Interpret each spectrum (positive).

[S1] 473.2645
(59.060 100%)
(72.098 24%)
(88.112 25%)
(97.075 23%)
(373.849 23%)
By mass alone: 88.112 C5H14N+, 59.060 C2H7N2+. Candidate ion formulas, none certain: C26H37N2O6+ 0.33. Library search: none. It comes off at 1371 s. Energy setting: 30.

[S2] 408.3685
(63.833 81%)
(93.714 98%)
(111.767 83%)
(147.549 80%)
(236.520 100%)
Best ion formula, uncertain: C22H50NO5+. A better scan would help confirm this. Much of the strong signal is not assigned to this ion. It comes off at 1494 s. Energy setting: 30.

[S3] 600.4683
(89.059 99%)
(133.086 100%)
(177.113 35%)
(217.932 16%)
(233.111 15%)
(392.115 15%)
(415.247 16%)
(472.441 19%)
[M+NH4]+ of C30H62O10; a weak lead is Polidocanol, CCCCCCCCCCCCOCCOCCOCCOCCOCCOCCOCCOCCOCCO or something close to it. Class: Organooxygen compounds. It comes off at 1514 s. Energy setting: 30.
Possible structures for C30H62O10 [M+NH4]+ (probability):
Polidocanol, CCCCCCCCCCCCOCCOCCOCCOCCOCCOCCOCCOCCOCCO (70%)
not listed (30%)
Peak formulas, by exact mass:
89.059: C4H9O2+
133.086: C6H13O3+
177.113: C8H17O4+

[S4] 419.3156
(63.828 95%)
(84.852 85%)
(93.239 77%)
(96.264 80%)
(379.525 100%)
Best ion formula, uncertain: C26H43O4+. A better scan would help confirm this. Much of the strong signal is not assigned to this ion. It comes off at 1576 s. Energy setting: 30.

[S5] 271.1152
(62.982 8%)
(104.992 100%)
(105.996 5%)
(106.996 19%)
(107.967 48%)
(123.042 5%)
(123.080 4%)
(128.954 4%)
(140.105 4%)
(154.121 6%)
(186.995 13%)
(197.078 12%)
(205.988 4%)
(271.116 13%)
Best ion formula, uncertain: C11H20NaO6+. The call may need more than this one scan. Much of the strong signal is not assigned to this ion. It comes off at 1585 s. Energy setting: 30.

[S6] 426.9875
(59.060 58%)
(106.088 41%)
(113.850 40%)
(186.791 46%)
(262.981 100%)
Reads as inorganic or metal-containing ion. The spectrum may be mixed. It comes off at 1585 s. Energy setting: 30.

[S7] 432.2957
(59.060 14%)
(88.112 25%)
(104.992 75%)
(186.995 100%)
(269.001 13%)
By mass alone: 88.112 C5H14N+, 59.060 C2H7N2+. Formula: undetermined. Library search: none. The spectrum may be mixed. It comes off at 1585 s. Energy setting: 30.

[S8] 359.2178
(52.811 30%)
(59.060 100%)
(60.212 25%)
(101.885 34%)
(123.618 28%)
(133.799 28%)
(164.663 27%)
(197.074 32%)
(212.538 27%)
Best ion formula, uncertain: C17H31N2O6+. Another ion of the same compound would help confirm this. Much of the strong signal is not assigned to this ion. The spectrum may be mixed. It comes off at 1587 s. Energy setting: 30.

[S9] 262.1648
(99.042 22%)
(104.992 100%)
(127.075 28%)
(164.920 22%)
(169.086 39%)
Best ion formula, uncertain: C12H24NO5+. The call may need more than this one scan. Much of the strong signal is not assigned to this ion. It comes off at 1600 s. Energy setting: 30.

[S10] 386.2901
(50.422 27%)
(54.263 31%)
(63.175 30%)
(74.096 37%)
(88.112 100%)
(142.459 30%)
Best ion formula, uncertain: C21H40NO5+. A better scan would help confirm this. The spectrum may be mixed. It comes off at 1625 s. Energy setting: 30.
Possible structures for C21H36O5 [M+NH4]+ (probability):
Carboprost, CCCCCC(C)(O)C=CC1C(O)CC(O)C1CC=CCCCC(=O)O (21%)
not listed (79%)
Peak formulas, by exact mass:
74.096: C4H12N+
88.112: C5H14N+

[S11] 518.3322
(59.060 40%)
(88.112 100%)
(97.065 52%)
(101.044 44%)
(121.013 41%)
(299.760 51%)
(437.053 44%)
Best ion formula, uncertain: C26H48NO9+. The spectrum may be mixed. It comes off at 1665 s. Energy setting: 30.
Peak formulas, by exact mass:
88.112: C5H14N+
97.065: C6H9O+
121.013: C3H5O5+

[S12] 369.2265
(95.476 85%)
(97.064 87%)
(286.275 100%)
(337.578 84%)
Best ion formula, uncertain: C20H33O6+. Another ion of the same compound would help confirm this. Much of the strong signal is not assigned to this ion. The spectrum may be mixed. It comes off at 1685 s. Energy setting: 30.

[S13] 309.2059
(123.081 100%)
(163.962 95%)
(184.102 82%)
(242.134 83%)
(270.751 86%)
Best ion formula, uncertain: C18H29O4+. Much of the strong signal is not assigned to this ion. The spectrum may be mixed. It comes off at 1689 s. Energy setting: 30.

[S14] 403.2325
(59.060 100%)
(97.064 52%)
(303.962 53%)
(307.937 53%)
Best ion formula, uncertain: C20H35O8+. Another ion of the same compound would help confirm this. Much of the strong signal is not assigned to this ion. The spectrum may be mixed. It comes off at 1703 s. Energy setting: 30.

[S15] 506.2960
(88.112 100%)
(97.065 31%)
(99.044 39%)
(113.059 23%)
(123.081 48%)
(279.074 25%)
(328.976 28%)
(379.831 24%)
By mass alone: 99.044 C5H7O2+, 97.065 C6H9O+, 88.112 C5H14N+. Formula: undetermined. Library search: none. The spectrum may be mixed. It comes off at 1721 s. Energy setting: 30.

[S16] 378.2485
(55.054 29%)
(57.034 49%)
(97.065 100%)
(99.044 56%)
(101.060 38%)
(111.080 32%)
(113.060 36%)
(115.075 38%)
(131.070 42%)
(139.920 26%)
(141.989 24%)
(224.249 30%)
Best ion formula, uncertain: C18H36NO7+. The spectrum may be mixed. It comes off at 1734 s. Energy setting: 30.
Peak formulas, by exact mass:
55.054: C4H7+
57.034: C3H5O+
97.065: C6H9O+
99.044: C5H7O2+
101.060: C5H9O2+
111.080: C7H11O+
113.060: C6H9O2+
115.075: C6H11O2+
131.070: C6H11O3+

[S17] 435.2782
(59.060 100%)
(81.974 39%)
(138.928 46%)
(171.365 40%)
Best ion formula, uncertain: C21H40NO8+. What was isolated is the M+1 isotope of that ion. The spectrum may be mixed. It comes off at 1740 s. Energy setting: 30.

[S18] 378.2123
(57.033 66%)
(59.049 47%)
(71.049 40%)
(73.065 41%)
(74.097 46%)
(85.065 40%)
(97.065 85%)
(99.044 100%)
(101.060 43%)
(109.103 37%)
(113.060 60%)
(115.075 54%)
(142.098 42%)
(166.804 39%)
Best ion formula, uncertain: C17H32NO8+. A better scan would help confirm this. It comes off at 1766 s. Energy setting: 30.
Peak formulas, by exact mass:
57.033: C3H5O+
59.049: C3H7O+
71.049: C4H7O+
73.065: C4H9O+
85.065: C5H9O+
97.065: C6H9O+
99.044: C5H7O2+
101.060: C5H9O2+
113.060: C6H9O2+
115.075: C6H11O2+

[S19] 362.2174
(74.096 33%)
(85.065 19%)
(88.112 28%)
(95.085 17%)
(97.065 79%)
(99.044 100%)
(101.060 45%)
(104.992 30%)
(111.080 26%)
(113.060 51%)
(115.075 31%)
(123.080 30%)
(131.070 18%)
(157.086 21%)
Best ion formula, uncertain: C17H32NO7+. It comes off at 1784 s. Energy setting: 30.
Possible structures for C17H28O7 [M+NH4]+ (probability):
Monic acid A, CC(=CC(=O)O)CC1OCC(CC2OC2C(C)C(C)O)C(O)C1O (13%)
CC(=CC(=O)O)C(O)C1OCC(CC=CC(C)C(C)O)C(O)C1O (4%)
not listed (83%)
Peak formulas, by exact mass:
74.096: C4H12N+
85.065: C5H9O+
88.112: C5H14N+
95.085: C7H11+
97.065: C6H9O+
99.044: C5H7O2+
101.060: C5H9O2+
111.080: C7H11O+
113.060: C6H9O2+
115.075: C6H11O2+
123.080: C8H11O+
131.070: C6H11O3+
157.086: C8H13O3+

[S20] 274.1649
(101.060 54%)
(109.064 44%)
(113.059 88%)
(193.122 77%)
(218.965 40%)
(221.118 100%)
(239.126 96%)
Ion C13H24NO5+, likely [M+NH4]+ of C13H20O5; structure open. It comes off at 1798 s. Energy setting: 30.
Peak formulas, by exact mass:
101.060: C5H9O2+
109.064: C7H9O+
113.059: C6H9O2+
193.122: C12H17O2+ loss of CH7NO3

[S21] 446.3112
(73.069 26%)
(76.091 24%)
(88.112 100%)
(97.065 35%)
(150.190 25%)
By mass alone: 97.065 C6H9O+, 88.112 C5H14N+. Candidate ion formulas, none certain: C23H44NO7+ 0.34. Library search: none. The spectrum may be mixed. It comes off at 1800 s. Energy setting: 30.

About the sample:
Species: Caenorhabditis elegans
Instrument: Thermo Orbitrap ID-X Tribrid
Study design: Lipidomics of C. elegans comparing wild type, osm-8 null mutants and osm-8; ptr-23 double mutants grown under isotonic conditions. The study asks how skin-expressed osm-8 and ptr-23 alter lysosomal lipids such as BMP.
Genotype: osm-8(dr170) mutant
Medium: NGM plates with OP50, 51 mM NaCl
Method: positive mode lipidomics, C18
Material: whole worms (day 1 adults)
Time: day 1 adult
Dataset: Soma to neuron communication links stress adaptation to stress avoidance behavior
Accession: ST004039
